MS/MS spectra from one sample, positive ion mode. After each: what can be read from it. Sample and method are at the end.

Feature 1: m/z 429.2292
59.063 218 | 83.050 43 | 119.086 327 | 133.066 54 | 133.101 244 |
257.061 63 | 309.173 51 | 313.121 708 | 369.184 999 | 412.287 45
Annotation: Low-mass fragments fit 133.101 C10H13+, 119.086 C9H11+. Retention 54 s.

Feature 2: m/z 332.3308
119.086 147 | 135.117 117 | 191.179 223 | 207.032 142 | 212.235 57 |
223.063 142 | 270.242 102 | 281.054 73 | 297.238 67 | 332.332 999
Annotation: Composition C23H42N+; not identified further. A better scan would help confirm this. Retention 55 s.

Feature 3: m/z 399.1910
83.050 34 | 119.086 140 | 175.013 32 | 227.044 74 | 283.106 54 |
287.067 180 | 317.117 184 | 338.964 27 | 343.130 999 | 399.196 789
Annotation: Tentative formulas, best first: C22H27N2O5+, score 0.77. If right, neutral C22H26N2O5, [M+H]+. If C22H27N2O5+: fragments: 343.130 C18H19N2O5+, 317.117 C21H17O3+, 283.106 C16H15N2O3+, 227.044 C12H7N2O3+, 119.086 C9H11+. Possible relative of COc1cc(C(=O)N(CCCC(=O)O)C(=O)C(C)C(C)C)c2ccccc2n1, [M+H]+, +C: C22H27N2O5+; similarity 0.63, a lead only. Retention 55 s.

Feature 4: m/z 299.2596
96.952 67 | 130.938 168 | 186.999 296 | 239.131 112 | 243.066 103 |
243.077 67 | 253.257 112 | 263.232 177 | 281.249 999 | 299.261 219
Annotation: Composition C18H35O3+; not identified further. A better scan would help confirm this. Retention 57 s.

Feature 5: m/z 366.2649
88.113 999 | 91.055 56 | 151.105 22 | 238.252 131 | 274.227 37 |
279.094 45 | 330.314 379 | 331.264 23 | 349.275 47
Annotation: Best ion formula, uncertain: C21H36NO4+. A better scan would help confirm this. (p = 0.55). Retention 58 s.
Peak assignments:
  88.113 C5H14N+
  238.252 C16H32N+

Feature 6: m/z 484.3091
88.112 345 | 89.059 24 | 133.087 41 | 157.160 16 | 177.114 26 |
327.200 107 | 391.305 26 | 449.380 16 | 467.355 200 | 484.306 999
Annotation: Low-mass fragments fit 133.087 C6H13O3+, 89.059 C4H9O2+, 88.112 C5H14N+. Retention 59 s.

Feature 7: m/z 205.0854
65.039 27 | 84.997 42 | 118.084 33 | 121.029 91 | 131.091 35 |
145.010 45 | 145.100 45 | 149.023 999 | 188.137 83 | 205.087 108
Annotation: [M+H-H2O]+ of C12H14O4; best candidate, uncertain: Monobutyl phthalate, CCCCOC(=O)c1ccccc1C(=O)O. Likely class: Benzene and substituted derivatives. A better scan would help confirm this. (p = 0.53). Retention 60 s.
Candidates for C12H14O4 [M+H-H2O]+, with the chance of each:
  Monobutyl phthalate, CCCCOC(=O)c1ccccc1C(=O)O (0.53)
  other (0.47)
Peak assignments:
  121.029 C7H5O2+ (C5H8O lost)
  149.023 C8H5O3+ (C4H8 lost)
  205.087 precursor

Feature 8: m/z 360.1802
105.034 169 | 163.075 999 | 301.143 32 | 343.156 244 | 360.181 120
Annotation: [M+NH4]+ of C20H22O5; a weak lead is Di(propylene glycol) dibenzoate, CC(COCC(C)OC(=O)c1ccccc1)OC(=O)c1ccccc1 or something close to it. (p = 0.58). Retention 60 s.
Candidates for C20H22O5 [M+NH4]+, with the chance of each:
  Di(propylene glycol) dibenzoate, CC(COCC(C)OC(=O)c1ccccc1)OC(=O)c1ccccc1 (0.40)
  3-(3-benzoyloxypropoxy)propyl benzoate, O=C(OCCCOCCCOC(=O)c1ccccc1)c1ccccc1 (0.08)
  2-(2-benzoyloxypropoxy)propyl benzoate, CC(COC(=O)c1ccccc1)OCC(C)OC(=O)c1ccccc1 (0.04)
  2-(1-benzoyloxypropan-2-yloxy)propyl benzoate, CC(COC(=O)c1ccccc1)OC(C)COC(=O)c1ccccc1 (0.03)
  other (0.45)
Peak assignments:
  163.075 C10H11O2+
  360.181 precursor

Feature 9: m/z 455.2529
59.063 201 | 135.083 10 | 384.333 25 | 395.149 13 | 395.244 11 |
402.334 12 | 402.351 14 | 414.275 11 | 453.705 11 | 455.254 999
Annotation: Composition C26H35N2O5+; not identified further. This ion alone may not settle the call. Retention 61 s.

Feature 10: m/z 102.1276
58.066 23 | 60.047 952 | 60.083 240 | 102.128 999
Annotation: Best ion formula, uncertain: C6H16N+. Retention 62 s.

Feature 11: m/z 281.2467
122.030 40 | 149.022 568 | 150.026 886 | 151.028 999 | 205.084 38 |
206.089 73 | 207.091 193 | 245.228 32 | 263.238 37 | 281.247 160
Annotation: Best ion formula, uncertain: C18H33O2+. This ion alone may not settle the call. Much of the strong signal is not assigned to this ion. Retention 63 s.

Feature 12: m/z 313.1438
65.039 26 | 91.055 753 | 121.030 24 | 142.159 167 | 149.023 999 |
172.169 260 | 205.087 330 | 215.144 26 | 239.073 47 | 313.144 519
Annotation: [M+H]+ of C19H20O4; probably Benzyl butyl phthalate, CCCCOC(=O)c1ccccc1C(=O)OCc1ccccc1 or a near isomer. Likely class: Benzene and substituted derivatives. (p = 0.80). Retention 65 s.
Candidates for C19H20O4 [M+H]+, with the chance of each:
  Benzyl butyl phthalate, CCCCOC(=O)c1ccccc1C(=O)OCc1ccccc1 (0.44)
  other (0.56)
Peak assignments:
  91.055 C7H7+
  149.023 C8H5O3+
  205.087 C12H13O3+
  313.144 precursor

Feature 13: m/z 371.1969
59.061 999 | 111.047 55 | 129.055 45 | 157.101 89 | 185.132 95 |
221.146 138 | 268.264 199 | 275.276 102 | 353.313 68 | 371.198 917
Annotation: Low-mass fragments fit 157.101 C12H13+, 59.061 C2H7N2+. Retention 66 s.

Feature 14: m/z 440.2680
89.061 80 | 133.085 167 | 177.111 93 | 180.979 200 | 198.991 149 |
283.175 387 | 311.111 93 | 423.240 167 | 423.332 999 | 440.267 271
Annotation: Composition C20H42NO7S+; not identified further. Likely class: Fatty Acyls. (p = 1.00). Retention 66 s.
Peak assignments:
  133.085 C6H13O3+
  180.979 C4H5O6S+
  198.991 C4H7O7S+
  283.175 C12H27O7+
  423.240 C20H39O7S+ (NH3 lost)
  440.267 precursor

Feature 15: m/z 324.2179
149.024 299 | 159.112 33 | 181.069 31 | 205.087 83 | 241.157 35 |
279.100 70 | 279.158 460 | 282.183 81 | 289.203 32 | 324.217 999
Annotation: Best ion formula, uncertain: C18H30NO4+. A better scan would help confirm this. (p = 0.89). Retention 68 s.
Peak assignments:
  149.024 C8H5O3+
  279.158 C16H23O4+ (C2H7N lost)
  282.183 C16H26O4+•
  324.217 precursor

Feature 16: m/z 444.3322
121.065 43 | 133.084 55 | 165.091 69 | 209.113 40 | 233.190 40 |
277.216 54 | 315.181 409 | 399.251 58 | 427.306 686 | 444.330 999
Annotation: Likely CC(C)(C)CC(C)(C)c1ccc(OCCOCCOCCOCCOCCO)cc1 (C24H42O6, [M+NH4]+). Likely class: Benzene and substituted derivatives. (p = 0.77). Retention 69 s.
Candidates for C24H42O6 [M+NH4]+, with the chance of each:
  CC(C)(C)CC(C)(C)c1ccc(OCCOCCOCCOCCOCCO)cc1 (0.77)
  other (0.23)
Peak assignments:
  121.065 C8H9O+
  165.091 C10H13O2+
  233.190 C16H25O+ (piece *CCOc1ccc(C(C)(C)CC(C)(C)C)cc1)
  315.181 C16H27O6+ (piece *c1ccc(OCCOCCOCCOCCOCCO)cc1)
  427.306 C24H43O6+ (NH3 lost)
  444.330 precursor

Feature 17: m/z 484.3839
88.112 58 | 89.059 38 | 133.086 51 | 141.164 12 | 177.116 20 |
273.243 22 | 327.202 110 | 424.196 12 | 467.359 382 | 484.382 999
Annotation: [M+NH4]+ of C24H50O8; a weak lead is CCCCCCCCCCOCCOCCOCCOCCOCCOCCOCCO or something close to it. Likely class: Organooxygen compounds. (p = 0.55). Retention 69 s.
Candidates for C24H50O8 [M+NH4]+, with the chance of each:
  CCCCCCCCCCOCCOCCOCCOCCOCCOCCOCCO (0.55)
  CC(C)CCCCCCCOCCOCCOCCOCCOCCOCCOCCO (0.06)
  other (0.39)
Peak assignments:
  89.059 C4H9O2+
  133.086 C6H13O3+
  327.202 C14H31O8+
  467.359 C24H51O8+ (NH3 lost)
  484.382 precursor

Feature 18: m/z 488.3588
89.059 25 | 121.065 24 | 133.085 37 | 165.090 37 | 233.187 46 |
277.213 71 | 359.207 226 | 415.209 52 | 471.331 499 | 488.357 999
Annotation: Likely CC(C)(C)CC(C)(C)c1ccc(OCCOCCOCCOCCOCCOCCO)cc1 (C26H46O7, [M+NH4]+). Likely class: Benzene and substituted derivatives. (p = 0.78). Retention 69 s.
Candidates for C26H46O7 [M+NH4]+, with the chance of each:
  CC(C)(C)CC(C)(C)c1ccc(OCCOCCOCCOCCOCCOCCO)cc1 (0.78)
  other (0.22)
Peak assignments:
  121.065 C8H9O+
  165.090 C10H13O2+
  359.207 C18H31O7+ (piece *c1ccc(OCCOCCOCCOCCOCCOCCO)cc1)
  471.331 C26H47O7+ (NH3 lost)
  488.357 precursor

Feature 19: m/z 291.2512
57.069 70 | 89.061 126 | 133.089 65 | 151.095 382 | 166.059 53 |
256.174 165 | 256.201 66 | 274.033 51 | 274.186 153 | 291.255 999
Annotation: Low-mass fragments fit 57.069 C4H9+. Retention 70 s.

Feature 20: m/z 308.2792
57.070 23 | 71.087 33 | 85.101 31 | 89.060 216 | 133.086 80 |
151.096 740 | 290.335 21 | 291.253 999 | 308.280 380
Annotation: Best ion formula, uncertain: C16H38NO4+. (p = 0.69). Retention 70 s.
Candidates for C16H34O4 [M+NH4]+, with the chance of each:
  2-[2-(2-decoxyethoxy)ethoxy]ethanol, CCCCCCCCCCOCCOCCOCCO (0.20)
  2-[2-[2-(3-methylnonoxy)ethoxy]ethoxy]ethanol, CCCCCCC(C)CCOCCOCCOCCO (0.04)
  2-[2-[2-(8-methylnonoxy)ethoxy]ethoxy]ethanol, CC(C)CCCCCCCOCCOCCOCCO (0.04)
  2-[2-[2-(2-methylnonoxy)ethoxy]ethoxy]ethanol, CCCCCCCC(C)COCCOCCOCCO (0.03)
  other (0.69)
Peak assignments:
  151.096 C6H15O4+
  291.253 C16H35O4+ (NH3 lost)
  308.280 precursor

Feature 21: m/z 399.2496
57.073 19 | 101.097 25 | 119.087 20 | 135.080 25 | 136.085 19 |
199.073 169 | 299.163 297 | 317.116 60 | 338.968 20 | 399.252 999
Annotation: [M+H]+ of C18H39O7P; best candidate, uncertain: Tri(butoxyethyl)phosphate, CCCCOCCOP(=O)(OCCOCCCC)OCCOCCCC. Retention 71 s.

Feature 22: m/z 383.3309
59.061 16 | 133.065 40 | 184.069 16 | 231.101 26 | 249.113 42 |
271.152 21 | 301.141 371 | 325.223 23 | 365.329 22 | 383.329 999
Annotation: Best ion formula, uncertain: C27H43O+. This spectrum alone may not be enough to confirm it. Retention 73 s.

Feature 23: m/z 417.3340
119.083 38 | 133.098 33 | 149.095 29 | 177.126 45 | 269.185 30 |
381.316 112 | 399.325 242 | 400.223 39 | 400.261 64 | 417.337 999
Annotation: Composition C27H45O3+; not identified further. A better scan would help confirm this. (p = 0.94). Retention 73 s.
Candidates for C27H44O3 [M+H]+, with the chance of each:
  Calcitriol, C=C1C(=CC=C2CCCC3(C)C2CCC3C(C)CCCC(C)(C)O)CC(O)CC1O (0.28)
  Secalciferol, C=C1CCC(O)CC1=CC=C1CCCC2(C)C1CCC2C(C)CCC(O)C(C)(C)O (0.15)
  Tacalcitol, C=C1C(=CC=C2CCCC3(C)C2CCC3C(C)CCC(O)C(C)C)CC(O)CC1O (0.07)
  20S,24S-dihydroxycholecalciferol, C=C1CCC(O)CC1=CC=C1CCCC2(C)C1CCC2C(C)(O)CCC(O)C(C)C (0.04)
  other (0.46)
Peak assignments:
  381.316 C27H41O+ (2 H2O lost)
  399.325 C27H43O2+ (H2O lost)
  417.337 precursor

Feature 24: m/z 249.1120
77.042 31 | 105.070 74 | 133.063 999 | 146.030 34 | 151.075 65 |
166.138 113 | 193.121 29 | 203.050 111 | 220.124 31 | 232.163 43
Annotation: Best ion formula, uncertain: C14H17O4+. This spectrum alone may not be enough to confirm it. Retention 75 s.

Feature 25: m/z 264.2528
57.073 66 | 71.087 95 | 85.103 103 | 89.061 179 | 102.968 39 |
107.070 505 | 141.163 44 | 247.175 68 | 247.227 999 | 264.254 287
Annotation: Best ion formula, uncertain: C14H34NO3+. This ion alone may not settle the call. (p = 0.79). Retention 76 s.
Peak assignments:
  107.070 C4H11O3+
  141.163 C10H21+
  247.227 C14H31O3+ (NH3 lost)
  264.254 precursor

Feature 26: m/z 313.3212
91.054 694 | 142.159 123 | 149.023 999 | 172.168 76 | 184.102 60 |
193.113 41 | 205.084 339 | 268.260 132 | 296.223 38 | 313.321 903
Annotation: Composition C19H41N2O+; not identified further. A better scan would help confirm this. Retention 76 s.

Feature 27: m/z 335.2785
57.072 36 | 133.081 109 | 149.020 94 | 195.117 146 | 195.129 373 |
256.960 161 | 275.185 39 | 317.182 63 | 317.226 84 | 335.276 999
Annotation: Best ion formula, uncertain: C18H39O5+. A better scan would help confirm this. Retention 76 s.

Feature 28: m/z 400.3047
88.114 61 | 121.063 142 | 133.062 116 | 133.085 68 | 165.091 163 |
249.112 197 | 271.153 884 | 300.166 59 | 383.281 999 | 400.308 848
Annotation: [M+NH4]+ of C22H38O5; best candidate, uncertain: Triton X-45(n=4), CC(C)(C)CC(C)(C)c1ccc(OCCOCCOCCOCCO)cc1. A better scan would help confirm this. (p = 0.51). Retention 77 s.
Candidates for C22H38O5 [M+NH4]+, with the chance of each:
  Triton X-45(n=4), CC(C)(C)CC(C)(C)c1ccc(OCCOCCOCCOCCO)cc1 (0.51)
  CCCCCC(C)(C)c1ccc(OCCOCCOCCOCCO)cc1 (0.03)
  other (0.46)
Peak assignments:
  165.091 C10H13O2+
  271.153 C14H23O5+
  383.281 C22H39O5+ (NH3 lost)
  400.308 precursor

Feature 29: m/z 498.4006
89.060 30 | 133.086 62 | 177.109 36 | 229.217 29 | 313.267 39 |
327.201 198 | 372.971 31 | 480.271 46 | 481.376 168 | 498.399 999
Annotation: Best ion formula, uncertain: C25H56NO8+. A better scan would help confirm this. Retention 77 s.

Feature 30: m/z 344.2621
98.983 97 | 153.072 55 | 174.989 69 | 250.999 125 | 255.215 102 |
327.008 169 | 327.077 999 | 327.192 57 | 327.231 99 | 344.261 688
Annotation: Best ion formula, uncertain: C19H38NO2S+. Much of the strong signal is not assigned to this ion. Retention 78 s.

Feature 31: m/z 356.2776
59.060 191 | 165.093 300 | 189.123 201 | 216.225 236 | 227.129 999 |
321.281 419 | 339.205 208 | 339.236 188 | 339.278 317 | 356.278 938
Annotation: Best ion formula, uncertain: C20H38NO4+. A better scan would help confirm this. Retention 81 s.

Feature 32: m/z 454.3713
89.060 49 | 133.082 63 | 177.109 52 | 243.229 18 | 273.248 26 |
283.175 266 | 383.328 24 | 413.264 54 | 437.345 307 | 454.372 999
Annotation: Best ion formula, uncertain: C23H52NO7+. A better scan would help confirm this. (p = 0.63). Retention 81 s.
Candidates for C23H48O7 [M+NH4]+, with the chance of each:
  CCCCCCCCCCCOCCOCCOCCOCCOCCOCCO (0.24)
  other (0.76)
Peak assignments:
  89.060 C4H9O2+
  283.175 C12H27O7+
  437.345 C23H49O7+ (NH3 lost)
  454.372 precursor

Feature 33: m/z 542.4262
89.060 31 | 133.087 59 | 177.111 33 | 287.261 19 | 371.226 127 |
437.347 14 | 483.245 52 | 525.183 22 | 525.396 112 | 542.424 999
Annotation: Composition C27H60NO9+; not identified further. A better scan would help confirm this. Retention 81 s.

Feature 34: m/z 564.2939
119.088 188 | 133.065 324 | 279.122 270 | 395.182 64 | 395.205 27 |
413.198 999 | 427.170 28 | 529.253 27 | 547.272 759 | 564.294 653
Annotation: Best ion formula, uncertain: C33H42NO7+. (p = 0.57). Retention 82 s.
Peak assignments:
  133.065 C9H9O+
  279.122 C15H19O5+
  413.198 C27H27NO3+•
  564.294 precursor

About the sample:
Run type: pooled QC
Method: positive mode QTOF lipidomics
Project: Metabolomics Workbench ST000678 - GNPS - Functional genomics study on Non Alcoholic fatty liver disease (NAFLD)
